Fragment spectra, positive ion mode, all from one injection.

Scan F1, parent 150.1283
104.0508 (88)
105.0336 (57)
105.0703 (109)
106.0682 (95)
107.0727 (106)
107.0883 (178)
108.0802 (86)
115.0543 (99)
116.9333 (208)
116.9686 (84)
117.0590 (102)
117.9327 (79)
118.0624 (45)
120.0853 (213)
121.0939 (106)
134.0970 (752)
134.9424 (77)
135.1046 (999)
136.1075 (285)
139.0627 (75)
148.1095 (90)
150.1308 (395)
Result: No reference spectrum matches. Ranked ion formulas (unconfirmed): C10H16N+ (score 0.24, explains 32%). Mass differences fit C2H7N to 105.0703. Eluted at 3.8 min.

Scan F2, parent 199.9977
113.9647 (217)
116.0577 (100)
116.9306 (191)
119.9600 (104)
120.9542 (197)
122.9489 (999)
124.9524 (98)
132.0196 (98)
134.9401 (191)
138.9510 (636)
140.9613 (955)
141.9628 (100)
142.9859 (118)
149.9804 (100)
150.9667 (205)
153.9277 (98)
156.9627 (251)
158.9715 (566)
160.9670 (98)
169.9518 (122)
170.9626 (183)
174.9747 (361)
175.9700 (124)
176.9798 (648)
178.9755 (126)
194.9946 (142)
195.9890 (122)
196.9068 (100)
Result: Likely inorganic or metal-containing ion. Estimated probability 0.65. Eluted at 3.3 min.

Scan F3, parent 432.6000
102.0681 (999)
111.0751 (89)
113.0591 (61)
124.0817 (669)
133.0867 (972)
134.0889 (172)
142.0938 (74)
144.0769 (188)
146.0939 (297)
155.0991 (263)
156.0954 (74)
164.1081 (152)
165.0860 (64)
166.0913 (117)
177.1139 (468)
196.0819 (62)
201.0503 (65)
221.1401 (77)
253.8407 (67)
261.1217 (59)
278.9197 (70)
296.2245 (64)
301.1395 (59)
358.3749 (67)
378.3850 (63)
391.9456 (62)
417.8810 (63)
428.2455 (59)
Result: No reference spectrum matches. No confident formula. Eluted at 4.1 min.

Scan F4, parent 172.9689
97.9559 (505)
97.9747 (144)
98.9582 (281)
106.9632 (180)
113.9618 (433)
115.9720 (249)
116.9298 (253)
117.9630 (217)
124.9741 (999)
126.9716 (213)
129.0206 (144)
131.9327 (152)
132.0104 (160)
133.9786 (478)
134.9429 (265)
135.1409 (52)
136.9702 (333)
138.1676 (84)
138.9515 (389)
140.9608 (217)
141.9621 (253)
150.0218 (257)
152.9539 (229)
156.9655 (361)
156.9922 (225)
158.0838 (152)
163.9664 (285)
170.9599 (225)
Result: Likely inorganic or metal-containing ion. Estimated probability 0.65. Eluted at 3.5 min.

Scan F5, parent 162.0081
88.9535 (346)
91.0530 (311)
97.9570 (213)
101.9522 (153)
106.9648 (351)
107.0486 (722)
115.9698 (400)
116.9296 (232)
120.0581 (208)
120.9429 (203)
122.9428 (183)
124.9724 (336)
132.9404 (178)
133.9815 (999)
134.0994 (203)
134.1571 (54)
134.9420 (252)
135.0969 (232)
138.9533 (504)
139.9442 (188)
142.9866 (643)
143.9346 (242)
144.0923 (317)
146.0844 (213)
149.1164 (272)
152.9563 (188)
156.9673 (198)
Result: Likely inorganic or metal-containing ion. Estimated probability 0.65. Eluted at 4.5 min.

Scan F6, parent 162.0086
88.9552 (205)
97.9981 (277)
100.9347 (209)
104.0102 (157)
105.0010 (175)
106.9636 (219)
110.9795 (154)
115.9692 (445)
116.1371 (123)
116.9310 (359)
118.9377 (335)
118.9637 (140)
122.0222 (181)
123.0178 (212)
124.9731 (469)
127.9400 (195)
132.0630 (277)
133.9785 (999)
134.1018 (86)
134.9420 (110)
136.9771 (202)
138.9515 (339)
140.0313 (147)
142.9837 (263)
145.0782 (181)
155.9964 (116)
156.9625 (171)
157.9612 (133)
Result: Likely inorganic or metal-containing ion. Estimated probability 0.65. Eluted at 3.5 min.

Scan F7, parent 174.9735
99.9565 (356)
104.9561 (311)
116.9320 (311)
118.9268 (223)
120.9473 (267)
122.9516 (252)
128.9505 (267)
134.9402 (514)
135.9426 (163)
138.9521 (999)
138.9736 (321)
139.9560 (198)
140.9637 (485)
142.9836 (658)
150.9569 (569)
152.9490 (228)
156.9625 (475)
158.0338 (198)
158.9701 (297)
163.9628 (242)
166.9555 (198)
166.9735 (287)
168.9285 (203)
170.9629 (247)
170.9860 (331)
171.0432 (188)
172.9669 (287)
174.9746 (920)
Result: Likely inorganic or metal-containing ion. Estimated probability 0.65. Eluted at 3.4 min.

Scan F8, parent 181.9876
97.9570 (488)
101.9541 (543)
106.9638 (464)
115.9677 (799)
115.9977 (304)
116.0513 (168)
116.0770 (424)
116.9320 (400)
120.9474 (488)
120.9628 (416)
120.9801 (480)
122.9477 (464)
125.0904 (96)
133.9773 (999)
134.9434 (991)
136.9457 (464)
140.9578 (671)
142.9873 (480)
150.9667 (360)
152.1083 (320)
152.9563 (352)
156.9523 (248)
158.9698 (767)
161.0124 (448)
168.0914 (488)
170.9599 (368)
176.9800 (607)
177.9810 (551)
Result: Likely inorganic or metal-containing ion. Estimated probability 0.65. Eluted at 4.5 min.

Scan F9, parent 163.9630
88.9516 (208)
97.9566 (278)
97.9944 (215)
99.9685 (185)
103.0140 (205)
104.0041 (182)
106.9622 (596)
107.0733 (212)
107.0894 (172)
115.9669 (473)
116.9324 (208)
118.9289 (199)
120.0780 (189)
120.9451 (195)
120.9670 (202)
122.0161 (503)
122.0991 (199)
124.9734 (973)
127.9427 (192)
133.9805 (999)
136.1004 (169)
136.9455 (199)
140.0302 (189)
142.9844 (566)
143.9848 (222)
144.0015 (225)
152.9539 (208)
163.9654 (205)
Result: Likely inorganic or metal-containing ion. Estimated probability 0.65. Eluted at 3.4 min.

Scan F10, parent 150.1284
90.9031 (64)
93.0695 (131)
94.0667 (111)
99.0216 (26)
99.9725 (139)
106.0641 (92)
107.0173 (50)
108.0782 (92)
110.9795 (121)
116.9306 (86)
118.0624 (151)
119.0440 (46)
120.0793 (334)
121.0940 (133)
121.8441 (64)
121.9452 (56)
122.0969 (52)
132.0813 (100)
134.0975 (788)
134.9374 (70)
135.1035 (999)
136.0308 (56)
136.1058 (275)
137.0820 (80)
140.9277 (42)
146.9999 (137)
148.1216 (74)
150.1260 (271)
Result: Ion formula C10H16N+; adduct and structure open. This scan alone may not settle the call. Eluted at 3.2 min.

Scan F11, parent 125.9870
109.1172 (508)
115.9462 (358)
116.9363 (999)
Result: Likely inorganic or metal-containing ion. This scan alone may not settle the call. Estimated probability 0.78. Eluted at 4.4 min.

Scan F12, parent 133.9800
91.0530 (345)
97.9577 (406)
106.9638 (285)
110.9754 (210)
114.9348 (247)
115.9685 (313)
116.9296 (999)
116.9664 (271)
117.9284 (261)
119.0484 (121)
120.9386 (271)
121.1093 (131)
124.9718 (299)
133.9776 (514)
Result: Likely inorganic or metal-containing ion. Estimated probability 0.80. Eluted at 3.2 min.

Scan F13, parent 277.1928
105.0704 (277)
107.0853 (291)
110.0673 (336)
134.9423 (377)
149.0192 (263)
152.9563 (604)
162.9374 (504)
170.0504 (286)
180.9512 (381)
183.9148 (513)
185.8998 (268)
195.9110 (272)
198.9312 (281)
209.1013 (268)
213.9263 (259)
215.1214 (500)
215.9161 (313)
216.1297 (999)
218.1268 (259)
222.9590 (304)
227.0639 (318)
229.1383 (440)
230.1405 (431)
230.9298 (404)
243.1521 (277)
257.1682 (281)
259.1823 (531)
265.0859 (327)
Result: Ion formula probably C16H25N2O2+. This scan alone may not settle the call. Much of the strong signal is not assigned to this ion. Eluted at 3.6 min.

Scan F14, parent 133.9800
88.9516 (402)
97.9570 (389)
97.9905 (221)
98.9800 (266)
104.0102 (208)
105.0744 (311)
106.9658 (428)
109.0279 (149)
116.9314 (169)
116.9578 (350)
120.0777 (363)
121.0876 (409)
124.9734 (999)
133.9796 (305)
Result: Likely inorganic or metal-containing ion. This scan alone may not settle the call. Estimated probability 0.78. Eluted at 3.8 min.

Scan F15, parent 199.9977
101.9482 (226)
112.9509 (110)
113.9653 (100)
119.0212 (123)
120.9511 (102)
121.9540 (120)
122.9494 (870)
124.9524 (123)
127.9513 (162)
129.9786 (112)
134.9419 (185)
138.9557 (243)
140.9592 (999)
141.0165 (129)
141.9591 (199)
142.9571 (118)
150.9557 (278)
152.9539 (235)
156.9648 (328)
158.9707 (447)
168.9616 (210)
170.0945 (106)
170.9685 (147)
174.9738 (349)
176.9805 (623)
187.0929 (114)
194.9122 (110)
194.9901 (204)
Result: Likely inorganic or metal-containing ion. Estimated probability 0.65. Eluted at 3.8 min.

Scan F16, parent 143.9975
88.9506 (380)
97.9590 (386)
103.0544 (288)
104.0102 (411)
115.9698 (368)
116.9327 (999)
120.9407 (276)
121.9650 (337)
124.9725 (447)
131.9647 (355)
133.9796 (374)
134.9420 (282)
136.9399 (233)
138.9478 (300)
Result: Likely inorganic or metal-containing ion. Estimated probability 0.65. Eluted at 3.2 min.

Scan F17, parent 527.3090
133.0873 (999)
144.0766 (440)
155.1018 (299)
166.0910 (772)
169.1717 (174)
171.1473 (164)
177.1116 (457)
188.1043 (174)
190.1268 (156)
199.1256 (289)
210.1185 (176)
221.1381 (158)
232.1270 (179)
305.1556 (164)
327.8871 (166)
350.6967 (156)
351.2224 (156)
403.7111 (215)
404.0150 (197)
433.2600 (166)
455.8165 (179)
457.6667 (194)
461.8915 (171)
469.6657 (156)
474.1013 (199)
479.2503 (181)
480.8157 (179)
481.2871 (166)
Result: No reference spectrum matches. No confident formula. Eluted at 3.9 min.

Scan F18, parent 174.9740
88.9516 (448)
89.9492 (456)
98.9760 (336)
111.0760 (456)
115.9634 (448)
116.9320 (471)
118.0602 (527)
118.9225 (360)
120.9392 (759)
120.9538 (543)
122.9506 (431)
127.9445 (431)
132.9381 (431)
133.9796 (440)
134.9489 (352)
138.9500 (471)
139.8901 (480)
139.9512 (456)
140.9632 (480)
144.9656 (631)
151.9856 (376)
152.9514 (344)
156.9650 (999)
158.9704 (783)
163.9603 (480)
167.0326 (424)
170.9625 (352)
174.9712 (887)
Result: Likely inorganic or metal-containing ion. Estimated probability 0.65. Eluted at 3.8 min.

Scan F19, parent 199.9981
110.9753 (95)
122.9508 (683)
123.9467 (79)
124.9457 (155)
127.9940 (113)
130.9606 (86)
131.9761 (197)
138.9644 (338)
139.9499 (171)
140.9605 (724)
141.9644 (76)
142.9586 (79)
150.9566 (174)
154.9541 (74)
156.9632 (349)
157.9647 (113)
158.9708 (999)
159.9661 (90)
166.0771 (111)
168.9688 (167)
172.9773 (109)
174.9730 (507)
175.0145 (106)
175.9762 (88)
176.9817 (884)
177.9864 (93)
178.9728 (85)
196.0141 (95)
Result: Likely inorganic or metal-containing ion. Estimated probability 0.80. Eluted at 4.4 min.

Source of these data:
Organism or sample type: Homo sapiens
Mass spectrometer: maXis
Preparation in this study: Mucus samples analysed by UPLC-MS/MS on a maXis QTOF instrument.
Material: sinus mucus
Study: CF sinusitis samples
Accession: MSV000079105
